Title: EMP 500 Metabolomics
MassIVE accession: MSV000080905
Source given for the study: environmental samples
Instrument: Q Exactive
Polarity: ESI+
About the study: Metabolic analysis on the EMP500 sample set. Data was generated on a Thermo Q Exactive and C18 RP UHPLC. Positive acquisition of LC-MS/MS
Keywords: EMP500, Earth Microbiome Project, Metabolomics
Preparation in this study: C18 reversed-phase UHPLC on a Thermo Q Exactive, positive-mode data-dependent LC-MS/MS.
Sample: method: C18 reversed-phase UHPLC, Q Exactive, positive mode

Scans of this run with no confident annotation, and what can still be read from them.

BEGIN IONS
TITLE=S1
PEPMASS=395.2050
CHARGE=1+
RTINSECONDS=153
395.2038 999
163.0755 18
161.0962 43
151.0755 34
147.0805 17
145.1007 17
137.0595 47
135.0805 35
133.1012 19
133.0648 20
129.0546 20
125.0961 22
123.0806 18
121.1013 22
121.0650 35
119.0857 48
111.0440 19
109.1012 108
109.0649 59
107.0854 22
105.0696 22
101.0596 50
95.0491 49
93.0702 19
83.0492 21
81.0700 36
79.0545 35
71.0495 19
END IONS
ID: Small ions: 145.1007 C11H13+, 133.1012 C10H13+, 121.1013 C9H13+, 119.0857 C9H11+, 109.1012 C8H13+, 107.0854 C8H11+, 105.0696 C8H9+, 93.0702 C7H9+, 81.0700 C6H9+, 79.0545 C6H7+, 71.0495 C4H7O+.

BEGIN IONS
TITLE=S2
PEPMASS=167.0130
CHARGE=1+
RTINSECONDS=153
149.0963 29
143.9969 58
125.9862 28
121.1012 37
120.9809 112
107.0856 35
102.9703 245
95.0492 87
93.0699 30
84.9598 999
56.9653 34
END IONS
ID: Likely inorganic or metal-containing ion.

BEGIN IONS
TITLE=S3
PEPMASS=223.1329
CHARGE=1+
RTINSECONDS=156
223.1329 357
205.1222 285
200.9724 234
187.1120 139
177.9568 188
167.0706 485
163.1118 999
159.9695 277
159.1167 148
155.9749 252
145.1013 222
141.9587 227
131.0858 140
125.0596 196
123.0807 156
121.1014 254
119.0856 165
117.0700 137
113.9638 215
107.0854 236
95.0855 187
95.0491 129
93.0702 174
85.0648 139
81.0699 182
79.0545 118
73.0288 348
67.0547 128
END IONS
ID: Ion C13H19O3+, likely [M+H]+ of C13H18O3; structure open.
Assigned peaks: 67.0547: C5H7+; 73.0288: C3H5O2+; 79.0545: C6H7+; 81.0699: C6H9+; 85.0648: C5H9O+; 93.0702: C7H9+; 95.0491: C6H7O+; 95.0855: C7H11+; 107.0854: C8H11+; 117.0700: C9H9+; 119.0856: C9H11+; 121.1014: C9H13+; 123.0807: C8H11O+; 125.0596: C7H9O2+ (loss of C6H10O); 131.0858: C10H11+ (loss of C3H8O3); 145.1013: C11H13+ (loss of C2H6O3); 159.1167: C12H15+ (loss of CH2O2 + H2O); 163.1118: C11H15O+ (loss of C2H4O2); 167.0706: C9H11O3+ (loss of C4H8); 187.1120: C13H15O+ (loss of 2 H2O); 205.1222: C13H17O2+ (loss of H2O); 223.1329: C13H19O3+ precursor

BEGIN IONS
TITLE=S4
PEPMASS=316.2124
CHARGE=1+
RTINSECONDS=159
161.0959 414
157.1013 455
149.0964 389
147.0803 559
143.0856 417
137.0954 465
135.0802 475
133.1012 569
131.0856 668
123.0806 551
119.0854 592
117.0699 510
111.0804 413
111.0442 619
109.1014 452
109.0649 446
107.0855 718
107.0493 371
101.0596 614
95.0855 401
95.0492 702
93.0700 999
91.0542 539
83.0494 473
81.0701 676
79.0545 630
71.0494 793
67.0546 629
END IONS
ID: Tentative composition C16H30NO5+.
Assigned peaks: 67.0546: C5H7+; 71.0494: C4H7O+; 79.0545: C6H7+; 81.0701: C6H9+; 83.0494: C5H7O+; 91.0542: C7H7+; 93.0700: C7H9+; 95.0492: C6H7O+; 95.0855: C7H11+; 101.0596: C5H9O2+; 107.0493: C7H7O+; 107.0855: C8H11+; 109.0649: C7H9O+; 109.1014: C8H13+; 111.0442: C6H7O2+; 111.0804: C7H11O+; 117.0699: C9H9+; 119.0854: C9H11+; 123.0806: C8H11O+; 131.0856: C10H11+; 133.1012: C10H13+; 135.0802: C9H11O+; 137.0954: C9H13O+; 143.0856: C11H11+; 147.0803: C10H11O+; 149.0964: C10H13O+; 157.1013: C12H13+; 161.0959: C11H13O+

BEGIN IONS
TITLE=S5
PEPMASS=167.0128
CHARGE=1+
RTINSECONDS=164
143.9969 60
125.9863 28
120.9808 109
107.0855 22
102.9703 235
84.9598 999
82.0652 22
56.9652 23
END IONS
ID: Likely inorganic or metal-containing ion.

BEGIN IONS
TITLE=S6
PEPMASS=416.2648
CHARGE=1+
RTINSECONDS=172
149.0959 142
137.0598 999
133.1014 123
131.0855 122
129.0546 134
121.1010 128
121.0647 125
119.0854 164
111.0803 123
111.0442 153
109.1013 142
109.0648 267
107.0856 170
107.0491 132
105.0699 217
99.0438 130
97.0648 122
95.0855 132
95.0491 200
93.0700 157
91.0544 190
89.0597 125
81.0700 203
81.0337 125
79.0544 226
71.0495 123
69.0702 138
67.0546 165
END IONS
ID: Ion C21H38NO7+, likely [M+NH4]+ of C21H34O7; structure open.
Assigned peaks: 67.0546: C5H7+; 69.0702: C5H9+; 71.0495: C4H7O+; 79.0544: C6H7+; 81.0337: C5H5O+; 81.0700: C6H9+; 89.0597: C4H9O2+; 91.0544: C7H7+; 93.0700: C7H9+; 95.0491: C6H7O+; 95.0855: C7H11+; 97.0648: C6H9O+; 99.0438: C5H7O2+; 105.0699: C8H9+; 107.0491: C7H7O+; 107.0856: C8H11+; 109.0648: C7H9O+; 109.1013: C8H13+; 111.0442: C6H7O2+; 111.0803: C7H11O+; 119.0854: C9H11+; 121.0647: C8H9O+; 121.1010: C9H13+; 129.0546: C6H9O3+; 131.0855: C10H11+; 133.1014: C10H13+; 137.0598: C8H9O2+; 149.0959: C10H13O+

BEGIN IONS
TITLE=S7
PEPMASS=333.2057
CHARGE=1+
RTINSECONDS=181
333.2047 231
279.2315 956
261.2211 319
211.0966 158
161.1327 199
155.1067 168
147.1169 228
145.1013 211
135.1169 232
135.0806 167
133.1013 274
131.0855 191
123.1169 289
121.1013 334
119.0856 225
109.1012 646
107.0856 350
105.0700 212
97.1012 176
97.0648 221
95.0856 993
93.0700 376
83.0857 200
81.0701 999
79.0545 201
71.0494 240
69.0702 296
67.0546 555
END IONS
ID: Tentative composition C18H30NaO4+.
Assigned peaks: 67.0546: C5H7+; 69.0702: C5H9+; 71.0494: C4H7O+; 79.0545: C6H7+; 81.0701: C6H9+; 83.0857: C6H11+; 93.0700: C7H9+; 95.0856: C7H11+; 97.0648: C6H9O+; 97.1012: C7H13+; 105.0700: C8H9+; 107.0856: C8H11+; 109.1012: C8H13+; 119.0856: C9H11+; 121.1013: C9H13+; 123.1169: C9H15+; 131.0855: C10H11+; 133.1013: C10H13+; 135.0806: C9H11O+; 135.1169: C10H15+; 145.1013: C11H13+; 147.1169: C11H15+; 155.1067: C9H15O2+; 161.1327: C12H17+; 211.0966: C11H15O4+; 333.2047: C18H30NaO4+ precursor

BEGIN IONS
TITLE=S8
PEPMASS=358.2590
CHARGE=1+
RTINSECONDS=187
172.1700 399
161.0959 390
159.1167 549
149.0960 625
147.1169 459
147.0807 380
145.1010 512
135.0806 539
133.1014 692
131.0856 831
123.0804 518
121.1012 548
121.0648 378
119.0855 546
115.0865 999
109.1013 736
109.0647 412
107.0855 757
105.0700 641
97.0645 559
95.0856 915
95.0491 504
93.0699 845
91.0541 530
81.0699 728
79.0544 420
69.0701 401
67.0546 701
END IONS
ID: Ion formula C19H36NO5+; adduct and structure open.
Assigned peaks: 67.0546: C5H7+; 69.0701: C5H9+; 79.0544: C6H7+; 81.0699: C6H9+; 91.0541: C7H7+; 93.0699: C7H9+; 95.0491: C6H7O+; 95.0856: C7H11+; 97.0645: C6H9O+; 105.0700: C8H9+; 107.0855: C8H11+; 109.0647: C7H9O+; 109.1013: C8H13+; 119.0855: C9H11+; 121.0648: C8H9O+; 121.1012: C9H13+; 123.0804: C8H11O+; 131.0856: C10H11+; 133.1014: C10H13+; 135.0806: C9H11O+; 145.1010: C11H13+; 147.0807: C10H11O+; 147.1169: C11H15+; 149.0960: C10H13O+; 159.1167: C12H15+; 161.0959: C11H13O+; 172.1700: C10H22NO+

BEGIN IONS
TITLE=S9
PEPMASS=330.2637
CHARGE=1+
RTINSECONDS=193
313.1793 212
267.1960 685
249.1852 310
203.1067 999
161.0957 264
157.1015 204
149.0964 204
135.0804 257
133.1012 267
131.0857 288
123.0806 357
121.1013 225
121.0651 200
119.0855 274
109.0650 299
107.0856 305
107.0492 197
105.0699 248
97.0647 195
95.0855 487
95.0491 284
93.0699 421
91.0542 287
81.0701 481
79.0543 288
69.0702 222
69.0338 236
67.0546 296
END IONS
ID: Ion C18H36NO4+, likely [M+NH4]+ of C18H32O4; structure open.
Assigned peaks: 67.0546: C5H7+; 69.0338: C4H5O+; 69.0702: C5H9+; 79.0543: C6H7+; 81.0701: C6H9+; 91.0542: C7H7+; 93.0699: C7H9+; 95.0491: C6H7O+; 95.0855: C7H11+; 97.0647: C6H9O+; 105.0699: C8H9+; 107.0492: C7H7O+; 107.0856: C8H11+; 109.0650: C7H9O+; 119.0855: C9H11+; 121.0651: C8H9O+; 121.1013: C9H13+; 123.0806: C8H11O+; 131.0857: C10H11+; 133.1012: C10H13+; 135.0804: C9H11O+; 149.0964: C10H13O+; 157.1015: C12H13+; 161.0957: C11H13O+; 249.1852: C16H25O2+ (loss of C2H11NO2); 267.1960: C16H27O3+ (loss of C2H9NO)

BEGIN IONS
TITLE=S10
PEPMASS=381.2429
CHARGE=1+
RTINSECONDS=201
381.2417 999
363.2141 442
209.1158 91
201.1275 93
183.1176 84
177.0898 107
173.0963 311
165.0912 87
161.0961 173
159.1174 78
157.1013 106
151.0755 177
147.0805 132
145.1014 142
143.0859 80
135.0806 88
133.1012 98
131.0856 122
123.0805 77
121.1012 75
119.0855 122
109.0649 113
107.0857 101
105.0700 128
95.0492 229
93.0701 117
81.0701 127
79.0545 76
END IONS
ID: Ion formula C25H33O3+; adduct and structure open.
Assigned peaks: 79.0545: C6H7+; 81.0701: C6H9+; 93.0701: C7H9+; 95.0492: C6H7O+; 105.0700: C8H9+; 107.0857: C8H11+; 109.0649: C7H9O+; 119.0855: C9H11+; 121.1012: C9H13+; 123.0805: C8H11O+; 131.0856: C10H11+; 133.1012: C10H13+; 135.0806: C9H11O+; 143.0859: C11H11+; 145.1014: C11H13+; 147.0805: C10H11O+; 151.0755: C9H11O2+; 157.1013: C12H13+; 159.1174: C12H15+; 161.0961: C11H13O+; 165.0912: C10H13O2+; 173.0963: C12H13O+; 183.1176: C14H15+; 201.1275: C14H17O+; 381.2417: C25H33O3+ precursor

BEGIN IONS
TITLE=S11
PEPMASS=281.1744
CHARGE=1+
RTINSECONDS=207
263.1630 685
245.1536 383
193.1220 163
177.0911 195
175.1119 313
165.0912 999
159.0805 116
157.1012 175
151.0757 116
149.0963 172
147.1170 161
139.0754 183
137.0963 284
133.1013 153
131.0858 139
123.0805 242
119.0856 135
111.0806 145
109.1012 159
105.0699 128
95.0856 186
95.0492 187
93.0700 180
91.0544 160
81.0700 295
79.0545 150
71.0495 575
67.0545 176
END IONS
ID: [M+H]+ of C16H24O4, probably CC1CCCC=CC2CC(O)CC2C(O)C=CC(=O)O1.
Assigned peaks: 67.0545: C5H7+; 71.0495: C4H7O+; 79.0545: C6H7+; 81.0700: C6H9+; 91.0544: C7H7+; 93.0700: C7H9+; 95.0492: C6H7O+; 95.0856: C7H11+; 105.0699: C8H9+; 109.1012: C8H13+; 111.0806: C7H11O+; 119.0856: C9H11+; 123.0805: C8H11O+; 131.0858: C10H11+; 133.1013: C10H13+; 137.0963: C9H13O+; 139.0754: C8H11O2+; 147.1170: C11H15+; 149.0963: C10H13O+; 151.0757: C9H11O2+; 165.0912: C10H13O2+; 175.1119: C12H15O+; 177.0911: C11H13O2+; 193.1220: C12H17O2+ (loss of C4H8O2); 245.1536: C16H21O2+ (loss of 2 H2O); 263.1630: C16H23O3+ (loss of H2O)
Structure candidates for C16H24O4 [M+H]+, most likely first: 0.78 CC1CCCC=CC2CC(O)CC2C(O)C=CC(=O)O1; 0.22 something else

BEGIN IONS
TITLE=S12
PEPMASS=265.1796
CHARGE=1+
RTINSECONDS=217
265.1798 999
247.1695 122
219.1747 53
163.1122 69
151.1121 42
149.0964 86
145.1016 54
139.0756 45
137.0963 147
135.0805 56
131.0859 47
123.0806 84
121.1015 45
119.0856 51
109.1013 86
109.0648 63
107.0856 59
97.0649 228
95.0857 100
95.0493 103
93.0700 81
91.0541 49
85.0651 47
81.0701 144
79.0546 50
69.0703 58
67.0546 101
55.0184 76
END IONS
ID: Ion formula C16H25O3+; adduct and structure open. A better scan would help confirm this.
Assigned peaks: 55.0184: C3H3O+; 67.0546: C5H7+; 69.0703: C5H9+; 79.0546: C6H7+; 81.0701: C6H9+; 85.0651: C5H9O+; 91.0541: C7H7+; 93.0700: C7H9+; 95.0493: C6H7O+; 95.0857: C7H11+; 97.0649: C6H9O+; 107.0856: C8H11+; 109.0648: C7H9O+; 109.1013: C8H13+; 119.0856: C9H11+; 121.1015: C9H13+; 123.0806: C8H11O+; 131.0859: C10H11+; 135.0805: C9H11O+; 137.0963: C9H13O+; 139.0756: C8H11O2+; 145.1016: C11H13+; 149.0964: C10H13O+; 151.1121: C10H15O+; 163.1122: C11H15O+; 219.1747: C15H23O+ (loss of CH2O2); 247.1695: C16H23O2+ (loss of H2O); 265.1798: C16H25O3+ precursor

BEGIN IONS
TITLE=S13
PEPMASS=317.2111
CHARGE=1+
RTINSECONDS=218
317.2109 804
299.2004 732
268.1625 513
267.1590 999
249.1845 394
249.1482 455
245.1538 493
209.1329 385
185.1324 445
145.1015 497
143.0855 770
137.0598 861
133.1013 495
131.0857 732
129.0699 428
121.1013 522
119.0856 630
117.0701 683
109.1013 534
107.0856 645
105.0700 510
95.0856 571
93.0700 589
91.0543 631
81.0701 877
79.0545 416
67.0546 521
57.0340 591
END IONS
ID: Ion formula C20H29O3+; adduct and structure open.
Assigned peaks: 57.0340: C3H5O+; 67.0546: C5H7+; 79.0545: C6H7+; 81.0701: C6H9+; 91.0543: C7H7+; 93.0700: C7H9+; 95.0856: C7H11+; 105.0700: C8H9+; 107.0856: C8H11+; 109.1013: C8H13+; 117.0701: C9H9+; 119.0856: C9H11+; 121.1013: C9H13+; 129.0699: C10H9+; 131.0857: C10H11+; 133.1013: C10H13+; 137.0598: C8H9O2+; 143.0855: C11H11+; 145.1015: C11H13+; 185.1324: C14H17+; 245.1538: C16H21O2+ (loss of C4H8O); 249.1482: C15H21O3+ (loss of C5H8); 249.1845: C16H25O2+ (loss of C4H4O); 299.2004: C20H27O2+ (loss of H2O); 317.2109: C20H29O3+ precursor

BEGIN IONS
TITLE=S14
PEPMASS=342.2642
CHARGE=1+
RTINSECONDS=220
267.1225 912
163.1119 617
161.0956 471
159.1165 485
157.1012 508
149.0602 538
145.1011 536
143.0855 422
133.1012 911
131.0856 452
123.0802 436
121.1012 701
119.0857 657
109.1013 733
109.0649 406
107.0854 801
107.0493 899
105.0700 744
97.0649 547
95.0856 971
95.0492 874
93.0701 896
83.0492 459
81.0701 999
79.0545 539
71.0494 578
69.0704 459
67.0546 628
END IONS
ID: Tentative composition C19H36NO4+.
Assigned peaks: 67.0546: C5H7+; 69.0704: C5H9+; 71.0494: C4H7O+; 79.0545: C6H7+; 81.0701: C6H9+; 83.0492: C5H7O+; 93.0701: C7H9+; 95.0492: C6H7O+; 95.0856: C7H11+; 97.0649: C6H9O+; 105.0700: C8H9+; 107.0493: C7H7O+; 107.0854: C8H11+; 109.0649: C7H9O+; 109.1013: C8H13+; 119.0857: C9H11+; 121.1012: C9H13+; 123.0802: C8H11O+; 131.0856: C10H11+; 133.1012: C10H13+; 143.0855: C11H11+; 145.1011: C11H13+; 149.0602: C9H9O2+; 157.1012: C12H13+; 159.1165: C12H15+; 161.0956: C11H13O+; 163.1119: C11H15O+

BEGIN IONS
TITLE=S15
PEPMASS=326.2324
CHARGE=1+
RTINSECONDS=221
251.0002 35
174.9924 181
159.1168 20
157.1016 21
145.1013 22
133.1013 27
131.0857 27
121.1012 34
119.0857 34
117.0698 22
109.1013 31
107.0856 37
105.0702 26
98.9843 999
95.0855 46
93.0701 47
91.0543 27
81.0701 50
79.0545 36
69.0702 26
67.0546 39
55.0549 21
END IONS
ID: Tentative composition C18H32NO4+. A better scan would help confirm this. Some main peaks are unassigned, so the spectrum may be mixed.

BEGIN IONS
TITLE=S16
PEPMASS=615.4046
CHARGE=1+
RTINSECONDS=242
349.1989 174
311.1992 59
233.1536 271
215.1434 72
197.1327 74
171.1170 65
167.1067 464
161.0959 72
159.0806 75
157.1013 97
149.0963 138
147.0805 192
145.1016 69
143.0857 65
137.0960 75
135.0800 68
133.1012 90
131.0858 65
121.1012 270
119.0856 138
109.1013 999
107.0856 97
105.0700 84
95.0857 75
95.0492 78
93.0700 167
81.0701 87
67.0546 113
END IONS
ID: Ion C40H55O5+, likely [M+H]+ of C40H54O5; structure open.
Assigned peaks: 67.0546: C5H7+; 81.0701: C6H9+; 93.0700: C7H9+; 95.0492: C6H7O+; 95.0857: C7H11+; 105.0700: C8H9+; 107.0856: C8H11+; 109.1013: C8H13+; 119.0856: C9H11+; 121.1012: C9H13+; 131.0858: C10H11+; 133.1012: C10H13+; 135.0800: C9H11O+; 137.0960: C9H13O+; 143.0857: C11H11+; 145.1016: C11H13+; 147.0805: C10H11O+; 149.0963: C10H13O+; 157.1013: C12H13+; 159.0806: C11H11O+; 161.0959: C11H13O+; 167.1067: C10H15O2+; 171.1170: C13H15+; 197.1327: C15H17+; 215.1434: C15H19O+; 233.1536: C15H21O2+; 311.1992: C21H27O2+

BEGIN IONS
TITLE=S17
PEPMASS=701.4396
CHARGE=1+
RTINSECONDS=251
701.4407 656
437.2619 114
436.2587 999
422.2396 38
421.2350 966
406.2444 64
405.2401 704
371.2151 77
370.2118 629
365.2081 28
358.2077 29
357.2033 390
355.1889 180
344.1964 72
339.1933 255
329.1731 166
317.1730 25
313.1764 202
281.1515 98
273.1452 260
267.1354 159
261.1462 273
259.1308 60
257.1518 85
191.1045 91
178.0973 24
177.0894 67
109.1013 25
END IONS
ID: Tentative formulas, best first: C43H56F3N4O+ (100% of fragment height).

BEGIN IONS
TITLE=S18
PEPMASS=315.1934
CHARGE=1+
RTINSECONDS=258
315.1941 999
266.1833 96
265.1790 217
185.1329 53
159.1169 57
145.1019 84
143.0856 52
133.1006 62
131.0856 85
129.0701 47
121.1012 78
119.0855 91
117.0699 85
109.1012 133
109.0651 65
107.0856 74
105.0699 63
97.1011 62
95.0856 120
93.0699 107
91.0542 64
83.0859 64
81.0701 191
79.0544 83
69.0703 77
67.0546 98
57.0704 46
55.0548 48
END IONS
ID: Ion C18H28NaO3+, likely [M+Na]+ of C18H28O3; structure open.
Assigned peaks: 55.0548: C4H7+; 57.0704: C4H9+; 67.0546: C5H7+; 69.0703: C5H9+; 79.0544: C6H7+; 81.0701: C6H9+; 83.0859: C6H11+; 91.0542: C7H7+; 93.0699: C7H9+; 95.0856: C7H11+; 97.1011: C7H13+; 105.0699: C8H9+; 107.0856: C8H11+; 109.0651: C7H9O+; 109.1012: C8H13+; 117.0699: C9H9+; 119.0855: C9H11+; 121.1012: C9H13+; 129.0701: C10H9+; 131.0856: C10H11+; 133.1006: C10H13+; 143.0856: C11H11+; 145.1019: C11H13+; 159.1169: C12H15+; 185.1329: C14H17+; 315.1941: C18H28NaO3+ precursor

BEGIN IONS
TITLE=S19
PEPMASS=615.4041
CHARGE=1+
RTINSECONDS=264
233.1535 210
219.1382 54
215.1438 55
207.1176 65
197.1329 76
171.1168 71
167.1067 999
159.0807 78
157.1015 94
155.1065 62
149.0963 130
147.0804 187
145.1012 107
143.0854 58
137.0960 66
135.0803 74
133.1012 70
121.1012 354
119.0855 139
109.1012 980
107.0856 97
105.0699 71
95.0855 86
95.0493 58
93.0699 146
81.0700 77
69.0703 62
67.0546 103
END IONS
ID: Tentative composition C40H55O5+.
Assigned peaks: 67.0546: C5H7+; 69.0703: C5H9+; 81.0700: C6H9+; 93.0699: C7H9+; 95.0493: C6H7O+; 95.0855: C7H11+; 105.0699: C8H9+; 107.0856: C8H11+; 109.1012: C8H13+; 119.0855: C9H11+; 121.1012: C9H13+; 133.1012: C10H13+; 135.0803: C9H11O+; 137.0960: C9H13O+; 143.0854: C11H11+; 145.1012: C11H13+; 147.0804: C10H11O+; 149.0963: C10H13O+; 155.1065: C9H15O2+; 157.1015: C12H13+; 159.0807: C11H11O+; 167.1067: C10H15O2+; 171.1168: C13H15+; 197.1329: C15H17+; 207.1176: C16H15+; 215.1438: C15H19O+; 219.1382: C14H19O2+; 233.1535: C15H21O2+
